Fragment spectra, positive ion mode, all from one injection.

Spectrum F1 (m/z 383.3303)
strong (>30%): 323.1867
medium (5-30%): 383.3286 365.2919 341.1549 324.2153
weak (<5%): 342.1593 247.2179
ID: Best ion formula, uncertain: C27H43O+. A better scan would help confirm this. Much of the strong signal is not assigned to this ion. RT 11.1 min.

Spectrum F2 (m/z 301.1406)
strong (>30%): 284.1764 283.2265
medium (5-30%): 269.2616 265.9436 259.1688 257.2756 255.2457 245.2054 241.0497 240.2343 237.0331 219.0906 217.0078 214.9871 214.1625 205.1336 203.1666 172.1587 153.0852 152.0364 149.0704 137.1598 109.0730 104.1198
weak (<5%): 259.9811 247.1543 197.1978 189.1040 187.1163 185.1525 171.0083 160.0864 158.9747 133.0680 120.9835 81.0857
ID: Composition C16H22NaO4+; not identified further. This ion alone may not settle the call. RT 11.2 min.

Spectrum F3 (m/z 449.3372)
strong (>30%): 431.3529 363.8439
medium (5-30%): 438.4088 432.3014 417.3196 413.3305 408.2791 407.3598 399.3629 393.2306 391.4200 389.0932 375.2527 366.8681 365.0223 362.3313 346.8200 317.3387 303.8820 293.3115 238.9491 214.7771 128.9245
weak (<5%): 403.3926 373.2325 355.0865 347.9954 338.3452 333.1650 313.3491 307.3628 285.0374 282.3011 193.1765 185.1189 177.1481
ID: Best ion formula, uncertain: C26H45N2O4+. A better scan would help confirm this. Much of the strong signal is not assigned to this ion. RT 11.3 min.

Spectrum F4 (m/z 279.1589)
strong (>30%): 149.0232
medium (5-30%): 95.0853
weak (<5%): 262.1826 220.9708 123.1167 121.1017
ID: Assigned ions: 149.0232 C8H5O3+, 95.0853 C7H11+. C16H23O4+; most likely C16H22O4 as [M+H]+. No structure assigned. Confidence 0.95. RT 11.4 min.
Structure candidates for C16H22O4 [M+H]+, most likely first: Dibutyl phthalate, CCCCOC(=O)c1ccccc1C(=O)OCCCC 0.30; Diisobutyl phthalate, CC(C)COC(=O)c1ccccc1C(=O)OCC(C)C 0.11; MEHP, CCCCC(CC)COC(=O)c1ccccc1C(=O)O 0.08; Octyl hydrogen phthalate, CCCCCCCCOC(=O)c1ccccc1C(=O)O 0.05; something else 0.46

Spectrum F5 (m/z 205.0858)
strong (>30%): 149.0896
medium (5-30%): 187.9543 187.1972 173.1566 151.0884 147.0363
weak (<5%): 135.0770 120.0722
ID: Best ion formula, uncertain: C12H13O3+. A better scan would help confirm this. Much of the strong signal is not assigned to this ion. RT 11.7 min.

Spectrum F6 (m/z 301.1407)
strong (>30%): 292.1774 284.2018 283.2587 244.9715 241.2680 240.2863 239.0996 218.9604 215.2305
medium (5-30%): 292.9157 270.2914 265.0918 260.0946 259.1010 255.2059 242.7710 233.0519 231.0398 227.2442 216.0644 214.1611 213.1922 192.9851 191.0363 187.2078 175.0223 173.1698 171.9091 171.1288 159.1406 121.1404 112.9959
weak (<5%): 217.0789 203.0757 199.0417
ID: Best ion formula, uncertain: C16H22NaO4+. A better scan would help confirm this. Much of the strong signal is not assigned to this ion. RT 11.8 min.

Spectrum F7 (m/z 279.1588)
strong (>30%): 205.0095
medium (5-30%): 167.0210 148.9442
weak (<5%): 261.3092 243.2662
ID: Composition C16H23O4+; not identified further. A better scan would help confirm this. Much of the strong signal is not assigned to this ion. RT 11.8 min.

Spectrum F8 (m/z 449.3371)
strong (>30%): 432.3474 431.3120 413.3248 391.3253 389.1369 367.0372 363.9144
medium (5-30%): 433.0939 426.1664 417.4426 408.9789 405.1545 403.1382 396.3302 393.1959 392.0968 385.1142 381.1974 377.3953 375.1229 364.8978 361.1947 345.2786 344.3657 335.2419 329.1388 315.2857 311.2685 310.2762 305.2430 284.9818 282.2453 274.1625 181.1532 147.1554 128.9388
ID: Best ion formula, uncertain: C26H45N2O4+. A better scan would help confirm this. Much of the strong signal is not assigned to this ion. RT 11.8 min.

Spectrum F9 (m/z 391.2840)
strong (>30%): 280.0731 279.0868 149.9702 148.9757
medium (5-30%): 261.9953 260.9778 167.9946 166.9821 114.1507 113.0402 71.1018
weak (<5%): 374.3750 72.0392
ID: Best ion formula, uncertain: C24H39O4+. A better scan would help confirm this. Much of the strong signal is not assigned to this ion. RT 11.8 min.

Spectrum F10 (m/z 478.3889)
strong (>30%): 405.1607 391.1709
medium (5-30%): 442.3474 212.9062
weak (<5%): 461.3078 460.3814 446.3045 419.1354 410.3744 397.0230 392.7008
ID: Best ion formula, uncertain: C29H52NO4+. A better scan would help confirm this. Much of the strong signal is not assigned to this ion. RT 11.9 min.

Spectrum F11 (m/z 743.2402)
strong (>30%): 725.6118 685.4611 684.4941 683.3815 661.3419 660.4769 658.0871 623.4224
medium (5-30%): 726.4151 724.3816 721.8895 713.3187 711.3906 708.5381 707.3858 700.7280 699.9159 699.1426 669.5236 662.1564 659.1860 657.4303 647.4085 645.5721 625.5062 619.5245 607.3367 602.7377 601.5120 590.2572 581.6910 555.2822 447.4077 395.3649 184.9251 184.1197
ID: Best ion formula, uncertain: C33H43O19+. A better scan would help confirm this. Much of the strong signal is not assigned to this ion. RT 12.0 min.

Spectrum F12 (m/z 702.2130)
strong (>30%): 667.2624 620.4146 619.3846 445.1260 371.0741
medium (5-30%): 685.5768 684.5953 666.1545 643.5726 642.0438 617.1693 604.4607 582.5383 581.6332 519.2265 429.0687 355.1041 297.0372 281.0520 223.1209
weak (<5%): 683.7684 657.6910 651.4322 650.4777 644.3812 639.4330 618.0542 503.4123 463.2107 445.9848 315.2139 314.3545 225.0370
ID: Likely siloxane background ion. A better scan would help confirm this. Confidence 0.93. RT 12.0 min.

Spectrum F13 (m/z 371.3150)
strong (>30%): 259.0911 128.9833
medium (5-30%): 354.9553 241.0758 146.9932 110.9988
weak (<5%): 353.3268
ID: Composition C22H43O4+; not identified further. A better scan would help confirm this. Much of the strong signal is not assigned to this ion. RT 12.1 min.

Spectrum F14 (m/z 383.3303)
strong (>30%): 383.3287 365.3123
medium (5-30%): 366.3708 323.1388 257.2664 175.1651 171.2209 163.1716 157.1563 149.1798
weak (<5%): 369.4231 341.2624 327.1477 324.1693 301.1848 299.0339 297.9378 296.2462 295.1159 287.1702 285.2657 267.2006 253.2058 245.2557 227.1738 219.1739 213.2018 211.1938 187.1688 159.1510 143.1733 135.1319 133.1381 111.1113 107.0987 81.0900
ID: Best ion formula, uncertain: C27H43O+. A better scan would help confirm this. RT 12.3 min.

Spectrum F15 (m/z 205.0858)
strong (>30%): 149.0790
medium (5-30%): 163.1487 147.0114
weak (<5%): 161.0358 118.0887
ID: Best ion formula, uncertain: C12H13O3+. A better scan would help confirm this. Much of the strong signal is not assigned to this ion. RT 12.4 min.

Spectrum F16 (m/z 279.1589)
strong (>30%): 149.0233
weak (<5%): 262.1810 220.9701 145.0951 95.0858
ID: C16H23O4+; most likely C16H22O4 as [M+H]+. No structure assigned. Confidence 0.96. RT 12.5 min.
Structure candidates for C16H22O4 [M+H]+, most likely first: Dibutyl phthalate, CCCCOC(=O)c1ccccc1C(=O)OCCCC 0.30; Diisobutyl phthalate, CC(C)COC(=O)c1ccccc1C(=O)OCC(C)C 0.11; MEHP, CCCCC(CC)COC(=O)c1ccccc1C(=O)O 0.08; Octyl hydrogen phthalate, CCCCCCCCOC(=O)c1ccccc1C(=O)O 0.05; something else 0.46

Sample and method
Source: Homo sapiens
Acquired on: LTQ Velos ETD
This injection: material: blood plasma; clinical group: undiagnosed disease network participant (proband or relative); method: LC-MS/MS lipidomics, positive mode
Dataset: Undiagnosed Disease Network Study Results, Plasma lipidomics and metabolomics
